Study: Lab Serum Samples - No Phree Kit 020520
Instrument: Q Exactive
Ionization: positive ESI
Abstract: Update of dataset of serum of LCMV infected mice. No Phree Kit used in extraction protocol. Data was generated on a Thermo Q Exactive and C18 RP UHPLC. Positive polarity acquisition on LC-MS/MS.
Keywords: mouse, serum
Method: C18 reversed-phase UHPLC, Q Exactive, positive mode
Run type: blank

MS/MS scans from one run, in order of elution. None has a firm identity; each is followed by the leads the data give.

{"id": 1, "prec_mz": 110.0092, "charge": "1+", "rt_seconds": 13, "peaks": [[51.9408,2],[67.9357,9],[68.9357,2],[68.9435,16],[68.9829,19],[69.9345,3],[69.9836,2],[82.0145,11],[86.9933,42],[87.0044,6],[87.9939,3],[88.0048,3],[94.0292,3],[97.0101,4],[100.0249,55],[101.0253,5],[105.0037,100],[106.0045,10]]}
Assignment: Likely magnesium adduct ion: MgC3H4NO2+.

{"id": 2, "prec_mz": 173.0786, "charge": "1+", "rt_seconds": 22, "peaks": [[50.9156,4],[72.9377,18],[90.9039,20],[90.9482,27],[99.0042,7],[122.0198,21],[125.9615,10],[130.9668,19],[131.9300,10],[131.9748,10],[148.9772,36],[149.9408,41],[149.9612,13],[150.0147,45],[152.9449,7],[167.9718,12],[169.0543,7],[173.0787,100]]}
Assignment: Ion formula probably C6H14NaO4+. This spectrum alone may not be enough to confirm it. Much of the strong signal is not assigned to this ion.

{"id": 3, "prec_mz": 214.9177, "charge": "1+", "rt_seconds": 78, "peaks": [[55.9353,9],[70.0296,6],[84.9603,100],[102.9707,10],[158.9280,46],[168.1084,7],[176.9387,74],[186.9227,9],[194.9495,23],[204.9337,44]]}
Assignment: Reads as inorganic or metal-containing ion.

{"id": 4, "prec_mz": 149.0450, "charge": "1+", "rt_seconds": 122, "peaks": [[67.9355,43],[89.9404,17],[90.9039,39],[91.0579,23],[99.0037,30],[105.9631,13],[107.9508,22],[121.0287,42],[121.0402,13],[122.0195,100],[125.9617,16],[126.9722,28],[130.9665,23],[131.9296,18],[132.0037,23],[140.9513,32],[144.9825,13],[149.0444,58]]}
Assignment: No formula scored well. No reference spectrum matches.

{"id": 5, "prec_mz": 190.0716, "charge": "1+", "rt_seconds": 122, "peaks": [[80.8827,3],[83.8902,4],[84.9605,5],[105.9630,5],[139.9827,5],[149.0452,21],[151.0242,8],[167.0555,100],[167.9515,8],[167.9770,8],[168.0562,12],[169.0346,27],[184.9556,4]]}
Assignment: Reads as siloxane background ion.

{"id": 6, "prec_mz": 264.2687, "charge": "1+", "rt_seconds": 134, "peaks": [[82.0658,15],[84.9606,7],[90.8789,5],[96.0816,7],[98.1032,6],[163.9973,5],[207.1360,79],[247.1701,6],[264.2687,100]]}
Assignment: Composition C18H34N+; not identified further. This scan alone may not settle the call.

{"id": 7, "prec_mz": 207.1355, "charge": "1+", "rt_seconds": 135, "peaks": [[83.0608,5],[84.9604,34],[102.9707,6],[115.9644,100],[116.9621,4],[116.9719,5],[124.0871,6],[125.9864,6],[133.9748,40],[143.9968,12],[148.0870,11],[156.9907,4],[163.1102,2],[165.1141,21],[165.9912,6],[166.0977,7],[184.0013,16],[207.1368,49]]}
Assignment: Fragments with one fitting formula: 166.0977 C8H12N3O+, 165.1141 C8H13N4+, 148.0870 C8H10N3+, 124.0871 C6H10N3+. No formula scored well. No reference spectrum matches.

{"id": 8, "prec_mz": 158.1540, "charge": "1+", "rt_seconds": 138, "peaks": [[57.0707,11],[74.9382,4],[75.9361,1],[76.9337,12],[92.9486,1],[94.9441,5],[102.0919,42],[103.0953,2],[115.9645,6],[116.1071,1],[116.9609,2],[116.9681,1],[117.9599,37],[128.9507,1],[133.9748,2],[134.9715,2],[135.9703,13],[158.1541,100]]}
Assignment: C9H20NO+; most likely C9H19NO as [M+H]+. No structure assigned.

{"id": 9, "prec_mz": 478.3287, "charge": "1+", "rt_seconds": 139, "peaks": [[57.0708,6,"C4H9+"],[81.0703,5,"C6H9+"],[85.1017,7,"C6H13+"],[85.8779,4],[86.0970,100,"C5H12N+"],[95.0859,8,"C7H11+"],[124.9999,27,"C2H6O4P+"],[163.0157,34,"C5H8O4P+"],[184.0732,12,"C5H15NO4P+"],[337.2750,6,"C21H37O3+"],[419.2571,9,"C21H40O6P+ (loss of C3H9N)"],[459.6728,6],[472.4878,5],[478.3297,93,"precursor"]]}
Assignment: Probably LPC 16:0, C24H50NO7P, as [M+H-H2O]+.

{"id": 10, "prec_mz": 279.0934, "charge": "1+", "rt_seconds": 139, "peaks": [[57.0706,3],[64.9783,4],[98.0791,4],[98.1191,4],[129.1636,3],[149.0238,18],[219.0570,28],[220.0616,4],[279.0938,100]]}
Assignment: Composition C18H16OP+; not identified further.

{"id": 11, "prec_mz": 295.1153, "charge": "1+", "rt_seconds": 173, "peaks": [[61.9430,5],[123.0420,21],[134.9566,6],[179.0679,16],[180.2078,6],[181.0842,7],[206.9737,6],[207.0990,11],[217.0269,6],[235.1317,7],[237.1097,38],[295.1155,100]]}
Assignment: Composition C13H20NaO6+; not identified further. This scan alone may not settle the call.

{"id": 12, "prec_mz": 101.0714, "charge": "1+", "rt_seconds": 183, "peaks": [[56.0503,10,"C3H6N+ (loss of CH3NO)"],[58.0659,10,"C3H8N+ (loss of HNCO)"],[59.0612,100,"C2H7N2+ (loss of C2H2O)"],[60.0452,22,"C2H6NO+ (loss of C2H3N)"],[60.0815,4],[70.0658,2],[72.0815,3],[83.0610,3],[83.0689,3],[84.0813,8],[101.0713,10,"precursor"]]}
Assignment: C4H9N2O+; most likely C4H8N2O as [M+H]+. No structure assigned.

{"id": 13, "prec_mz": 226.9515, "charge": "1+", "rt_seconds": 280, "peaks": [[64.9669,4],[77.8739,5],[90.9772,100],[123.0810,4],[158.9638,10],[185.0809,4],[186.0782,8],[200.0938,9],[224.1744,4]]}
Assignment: Likely salt cluster ion: C3H3O6Na4+.

{"id": 14, "prec_mz": 828.5511, "charge": "1+", "rt_seconds": 352, "peaks": [[57.0707,9,"C4H9+"],[67.0549,7,"C5H7+"],[71.0737,7],[71.0862,6,"C5H11+"],[79.0549,6,"C6H7+"],[81.0705,8,"C6H9+"],[85.1018,5,"C6H13+"],[86.0970,71,"C5H12N+"],[91.0548,8,"C7H7+"],[93.0704,6,"C7H9+"],[95.0860,9,"C7H11+"],[105.0703,4,"C8H9+"],[109.1016,4],[131.0856,4,"C10H11+"],[146.9819,100,"C2H5NaO4P+"],[645.4857,25],[646.4883,5],[769.4772,4]]}
Assignment: C46H80NNaO8P+; most likely C46H80NO8P as [M+Na]+. No structure assigned.

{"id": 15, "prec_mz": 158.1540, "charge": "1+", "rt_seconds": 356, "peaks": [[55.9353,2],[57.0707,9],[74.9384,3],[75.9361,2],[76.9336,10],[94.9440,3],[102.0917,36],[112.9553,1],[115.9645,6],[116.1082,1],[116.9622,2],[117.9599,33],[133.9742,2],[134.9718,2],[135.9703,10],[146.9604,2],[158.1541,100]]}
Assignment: C9H20NO+; most likely C9H19NO as [M+H]+. No structure assigned.
